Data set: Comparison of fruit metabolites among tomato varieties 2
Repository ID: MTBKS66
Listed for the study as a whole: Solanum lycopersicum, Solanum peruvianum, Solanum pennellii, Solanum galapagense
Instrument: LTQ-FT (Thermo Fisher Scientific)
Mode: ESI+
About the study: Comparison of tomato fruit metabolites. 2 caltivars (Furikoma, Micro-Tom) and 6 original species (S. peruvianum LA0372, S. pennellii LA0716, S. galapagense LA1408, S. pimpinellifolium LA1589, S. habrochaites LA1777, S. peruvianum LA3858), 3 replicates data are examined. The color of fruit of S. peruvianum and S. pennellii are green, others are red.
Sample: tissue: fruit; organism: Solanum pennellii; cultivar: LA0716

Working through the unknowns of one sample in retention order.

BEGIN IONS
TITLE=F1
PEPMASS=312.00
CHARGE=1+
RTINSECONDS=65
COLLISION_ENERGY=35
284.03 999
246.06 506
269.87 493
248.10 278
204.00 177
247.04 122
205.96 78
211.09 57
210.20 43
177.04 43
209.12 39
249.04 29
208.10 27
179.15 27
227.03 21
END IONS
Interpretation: Likely inorganic or metal-containing ion. A better scan would help confirm this.

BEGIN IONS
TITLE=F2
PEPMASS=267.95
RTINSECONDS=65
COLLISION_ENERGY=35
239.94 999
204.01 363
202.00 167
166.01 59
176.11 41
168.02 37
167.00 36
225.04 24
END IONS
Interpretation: Likely inorganic or metal-containing ion. A better scan would help confirm this.

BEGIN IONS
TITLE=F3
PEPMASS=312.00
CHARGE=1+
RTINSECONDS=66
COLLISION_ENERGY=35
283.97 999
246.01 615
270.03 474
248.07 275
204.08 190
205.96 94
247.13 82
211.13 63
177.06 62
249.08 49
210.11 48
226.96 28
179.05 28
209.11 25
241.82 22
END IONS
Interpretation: Likely inorganic or metal-containing ion. A better scan would help confirm this.

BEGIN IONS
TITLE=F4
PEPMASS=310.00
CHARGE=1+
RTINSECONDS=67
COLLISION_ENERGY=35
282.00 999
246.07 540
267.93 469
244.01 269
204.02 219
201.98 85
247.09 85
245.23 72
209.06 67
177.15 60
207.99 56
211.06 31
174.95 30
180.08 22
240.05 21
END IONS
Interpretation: Likely inorganic or metal-containing ion. A better scan would help confirm this.

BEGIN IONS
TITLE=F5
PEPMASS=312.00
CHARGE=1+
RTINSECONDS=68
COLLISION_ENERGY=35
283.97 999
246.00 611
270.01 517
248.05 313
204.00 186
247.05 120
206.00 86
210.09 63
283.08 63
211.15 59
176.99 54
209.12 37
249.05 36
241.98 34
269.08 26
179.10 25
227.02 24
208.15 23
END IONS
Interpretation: Likely inorganic or metal-containing ion. A better scan would help confirm this.

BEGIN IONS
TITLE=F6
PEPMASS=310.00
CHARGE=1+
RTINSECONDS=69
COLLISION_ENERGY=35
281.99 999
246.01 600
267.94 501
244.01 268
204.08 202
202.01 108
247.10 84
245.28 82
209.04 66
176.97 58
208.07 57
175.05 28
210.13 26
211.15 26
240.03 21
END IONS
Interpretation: Likely inorganic or metal-containing ion. A better scan would help confirm this.

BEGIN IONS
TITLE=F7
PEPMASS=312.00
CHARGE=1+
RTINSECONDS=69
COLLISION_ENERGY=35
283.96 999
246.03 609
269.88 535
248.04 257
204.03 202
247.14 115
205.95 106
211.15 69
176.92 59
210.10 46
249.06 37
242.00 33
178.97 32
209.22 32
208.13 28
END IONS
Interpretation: Likely inorganic or metal-containing ion. A better scan would help confirm this.

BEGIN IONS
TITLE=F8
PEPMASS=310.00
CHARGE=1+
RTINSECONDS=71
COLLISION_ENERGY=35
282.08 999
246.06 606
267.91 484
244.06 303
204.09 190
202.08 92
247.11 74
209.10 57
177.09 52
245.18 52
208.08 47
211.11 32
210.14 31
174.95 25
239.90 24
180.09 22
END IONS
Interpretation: Likely inorganic or metal-containing ion. A better scan would help confirm this.

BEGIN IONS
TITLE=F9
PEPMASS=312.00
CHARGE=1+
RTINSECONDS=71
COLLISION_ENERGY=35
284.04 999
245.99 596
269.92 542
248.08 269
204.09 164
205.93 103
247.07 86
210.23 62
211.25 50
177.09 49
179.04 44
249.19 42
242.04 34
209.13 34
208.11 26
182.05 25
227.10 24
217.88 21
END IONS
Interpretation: Likely inorganic or metal-containing ion. A better scan would help confirm this.

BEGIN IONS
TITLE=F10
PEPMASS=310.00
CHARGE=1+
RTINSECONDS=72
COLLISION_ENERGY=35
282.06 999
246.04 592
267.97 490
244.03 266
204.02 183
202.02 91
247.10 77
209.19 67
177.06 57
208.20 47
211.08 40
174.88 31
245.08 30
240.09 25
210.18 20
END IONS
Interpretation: Likely inorganic or metal-containing ion. A better scan would help confirm this.

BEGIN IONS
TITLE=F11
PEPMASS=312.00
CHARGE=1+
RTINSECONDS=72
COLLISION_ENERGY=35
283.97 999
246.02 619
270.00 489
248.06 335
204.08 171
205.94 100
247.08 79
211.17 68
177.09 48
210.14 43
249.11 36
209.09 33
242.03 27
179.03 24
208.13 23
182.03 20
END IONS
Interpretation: Likely inorganic or metal-containing ion. A better scan would help confirm this.

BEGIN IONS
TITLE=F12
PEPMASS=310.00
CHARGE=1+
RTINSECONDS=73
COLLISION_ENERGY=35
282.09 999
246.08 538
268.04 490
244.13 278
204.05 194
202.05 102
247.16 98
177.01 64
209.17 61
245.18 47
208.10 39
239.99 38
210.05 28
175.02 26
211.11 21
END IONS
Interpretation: Likely inorganic or metal-containing ion. A better scan would help confirm this.

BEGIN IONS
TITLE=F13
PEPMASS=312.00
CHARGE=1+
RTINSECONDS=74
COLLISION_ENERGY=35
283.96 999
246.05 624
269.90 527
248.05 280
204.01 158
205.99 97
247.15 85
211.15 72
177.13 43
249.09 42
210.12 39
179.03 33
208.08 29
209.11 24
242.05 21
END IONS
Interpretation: Likely inorganic or metal-containing ion. A better scan would help confirm this.

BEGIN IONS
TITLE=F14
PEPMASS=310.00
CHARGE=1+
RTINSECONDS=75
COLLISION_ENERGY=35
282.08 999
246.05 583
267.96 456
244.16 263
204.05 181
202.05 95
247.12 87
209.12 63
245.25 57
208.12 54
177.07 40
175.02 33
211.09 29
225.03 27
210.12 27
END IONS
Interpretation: Likely inorganic or metal-containing ion. A better scan would help confirm this.

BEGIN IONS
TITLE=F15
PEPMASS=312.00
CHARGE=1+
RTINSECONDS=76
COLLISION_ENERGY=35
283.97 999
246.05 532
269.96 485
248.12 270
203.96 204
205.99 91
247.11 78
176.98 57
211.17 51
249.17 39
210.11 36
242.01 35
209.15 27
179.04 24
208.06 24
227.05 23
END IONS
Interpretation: Likely inorganic or metal-containing ion. A better scan would help confirm this.

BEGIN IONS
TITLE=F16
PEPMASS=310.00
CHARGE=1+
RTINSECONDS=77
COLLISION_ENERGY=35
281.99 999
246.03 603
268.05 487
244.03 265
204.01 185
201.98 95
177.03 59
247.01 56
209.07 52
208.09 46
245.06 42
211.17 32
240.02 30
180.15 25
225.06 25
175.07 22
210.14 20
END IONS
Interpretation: Likely inorganic or metal-containing ion. A better scan would help confirm this.

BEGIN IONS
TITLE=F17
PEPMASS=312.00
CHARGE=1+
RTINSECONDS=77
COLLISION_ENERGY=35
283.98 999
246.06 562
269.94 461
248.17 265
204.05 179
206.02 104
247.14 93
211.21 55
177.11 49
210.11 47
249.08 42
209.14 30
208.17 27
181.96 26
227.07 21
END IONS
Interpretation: Likely inorganic or metal-containing ion. A better scan would help confirm this.

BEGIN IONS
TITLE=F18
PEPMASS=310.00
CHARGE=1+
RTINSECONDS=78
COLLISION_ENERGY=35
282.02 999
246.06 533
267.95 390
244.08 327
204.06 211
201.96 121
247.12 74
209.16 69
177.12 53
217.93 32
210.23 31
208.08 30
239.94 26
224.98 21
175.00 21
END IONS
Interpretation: Likely inorganic or metal-containing ion. A better scan would help confirm this.

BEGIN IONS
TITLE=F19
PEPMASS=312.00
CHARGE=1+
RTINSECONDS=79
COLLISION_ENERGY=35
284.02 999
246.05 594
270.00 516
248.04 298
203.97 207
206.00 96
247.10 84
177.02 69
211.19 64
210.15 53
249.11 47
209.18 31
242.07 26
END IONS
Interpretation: Likely inorganic or metal-containing ion. A better scan would help confirm this.
